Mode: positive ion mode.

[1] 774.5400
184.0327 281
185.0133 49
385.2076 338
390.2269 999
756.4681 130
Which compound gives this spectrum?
Best ion formula, uncertain: C45H77NO7P+. A better scan would help confirm this. It comes off at 1188 s.

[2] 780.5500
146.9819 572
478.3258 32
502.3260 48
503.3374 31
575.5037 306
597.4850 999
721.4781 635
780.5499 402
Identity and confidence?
Likely formula C42H80NO8P ([M+Na]+, ion C42H80NNaO8P+). Class: Glycerophospholipids. (p = 0.82). It comes off at 1132 s.
Peak assignments: 780.5499 C42H80NNaO8P+ precursor; 721.4781 C39H71NaO8P+ (loss of C3H9N); 502.3260 C24H50NNaO6P+; 146.9819 C2H5NaO4P+

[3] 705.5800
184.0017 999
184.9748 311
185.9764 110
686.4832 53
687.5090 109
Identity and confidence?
Best ion formula, uncertain: C40H82O7P+. A better scan would help confirm this. It comes off at 1106 s.

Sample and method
Organism or sample type: Homo sapiens
Mass spectrometer: LTQ Velos ETD
Clinical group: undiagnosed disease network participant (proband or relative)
Method: LC-MS/MS lipidomics, positive mode
Material: blood plasma
Project: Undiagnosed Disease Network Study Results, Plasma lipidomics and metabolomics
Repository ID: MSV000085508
